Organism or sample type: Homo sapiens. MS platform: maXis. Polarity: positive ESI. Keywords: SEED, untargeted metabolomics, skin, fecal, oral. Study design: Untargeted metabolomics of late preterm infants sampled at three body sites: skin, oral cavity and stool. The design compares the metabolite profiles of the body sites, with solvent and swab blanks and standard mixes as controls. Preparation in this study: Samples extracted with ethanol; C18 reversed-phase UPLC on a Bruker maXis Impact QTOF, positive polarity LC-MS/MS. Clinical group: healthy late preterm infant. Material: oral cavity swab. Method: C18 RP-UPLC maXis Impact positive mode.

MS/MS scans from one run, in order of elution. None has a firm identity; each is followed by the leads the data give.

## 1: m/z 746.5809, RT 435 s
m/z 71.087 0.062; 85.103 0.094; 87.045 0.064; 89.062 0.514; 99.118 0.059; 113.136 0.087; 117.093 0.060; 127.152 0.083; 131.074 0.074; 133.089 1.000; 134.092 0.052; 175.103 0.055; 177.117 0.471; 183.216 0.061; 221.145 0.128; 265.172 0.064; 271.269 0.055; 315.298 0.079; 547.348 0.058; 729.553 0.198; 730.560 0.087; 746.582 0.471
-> Neutral losses: NH3 to 729.553. Low-mass fragments fit 87.045 C4H7O2+, 71.087 C5H11+.

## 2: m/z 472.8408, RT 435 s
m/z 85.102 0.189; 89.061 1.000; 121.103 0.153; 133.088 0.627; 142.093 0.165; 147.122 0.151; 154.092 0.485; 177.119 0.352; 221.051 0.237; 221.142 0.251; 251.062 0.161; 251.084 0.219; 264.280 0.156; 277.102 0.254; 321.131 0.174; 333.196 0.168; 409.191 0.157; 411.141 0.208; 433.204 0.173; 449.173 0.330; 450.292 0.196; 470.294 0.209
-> Low-mass fragments fit 89.061 C4H9O2+, 85.102 C6H13+.

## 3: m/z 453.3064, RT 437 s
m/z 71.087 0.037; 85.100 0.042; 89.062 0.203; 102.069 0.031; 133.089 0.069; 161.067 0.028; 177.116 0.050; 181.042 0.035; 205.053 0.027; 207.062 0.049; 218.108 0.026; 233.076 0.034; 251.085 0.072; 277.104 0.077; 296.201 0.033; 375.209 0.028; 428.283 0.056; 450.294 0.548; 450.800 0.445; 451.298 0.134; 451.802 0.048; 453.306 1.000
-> Low-mass fragments fit 85.100 C6H13+, 71.087 C5H11+.

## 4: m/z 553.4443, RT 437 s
m/z 71.087 0.064; 85.102 0.205 C6H13+; 87.045 0.046 C4H7O2+; 89.061 0.746; 117.093 0.049; 127.150 0.044; 133.089 1.000; 134.094 0.053; 177.117 0.412; 178.120 0.053; 221.146 0.069 C9H21N2O4+; 261.116 0.055; 327.208 0.099 C13H31N2O7+; 333.195 0.091; 371.238 0.108 C15H35N2O8+; 377.223 0.047; 384.256 0.095 C17H38NO8+; 551.367 0.370
-> Ion formula probably C28H61N2O8+. Another ion of the same compound would help confirm this.

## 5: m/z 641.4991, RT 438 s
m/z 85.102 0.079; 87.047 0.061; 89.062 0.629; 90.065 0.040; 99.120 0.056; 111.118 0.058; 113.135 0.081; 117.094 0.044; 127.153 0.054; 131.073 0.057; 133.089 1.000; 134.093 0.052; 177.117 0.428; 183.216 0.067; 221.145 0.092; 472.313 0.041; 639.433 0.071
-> Low-mass fragments fit 111.118 C8H15+, 85.102 C6H13+.

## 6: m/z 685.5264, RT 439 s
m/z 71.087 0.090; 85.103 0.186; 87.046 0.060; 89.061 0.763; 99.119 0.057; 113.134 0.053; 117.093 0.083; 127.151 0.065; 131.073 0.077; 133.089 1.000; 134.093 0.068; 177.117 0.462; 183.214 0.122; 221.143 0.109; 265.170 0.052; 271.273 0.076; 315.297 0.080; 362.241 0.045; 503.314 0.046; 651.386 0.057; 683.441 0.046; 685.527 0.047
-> Low-mass fragments fit 85.103 C6H13+, 71.087 C5H11+.

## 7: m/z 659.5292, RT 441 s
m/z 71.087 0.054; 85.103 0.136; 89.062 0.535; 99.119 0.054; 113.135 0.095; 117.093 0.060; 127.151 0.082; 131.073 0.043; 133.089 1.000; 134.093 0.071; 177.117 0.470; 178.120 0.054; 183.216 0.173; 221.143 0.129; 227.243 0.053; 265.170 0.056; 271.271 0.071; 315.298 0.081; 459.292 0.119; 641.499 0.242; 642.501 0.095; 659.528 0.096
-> Ion formula probably C39H72NaO6+. The call may need more than this one scan. Much of the strong signal is not assigned to this ion.

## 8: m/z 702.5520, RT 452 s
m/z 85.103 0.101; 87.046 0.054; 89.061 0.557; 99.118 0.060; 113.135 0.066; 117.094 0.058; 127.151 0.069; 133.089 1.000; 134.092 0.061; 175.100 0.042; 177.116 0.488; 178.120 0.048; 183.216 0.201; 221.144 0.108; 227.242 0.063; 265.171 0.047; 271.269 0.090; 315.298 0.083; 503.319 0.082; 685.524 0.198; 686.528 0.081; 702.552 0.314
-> Neutral losses: NH3 to 685.524. Low-mass fragments fit 99.118 C7H15+, 87.046 C4H7O2+, 85.103 C6H13+.
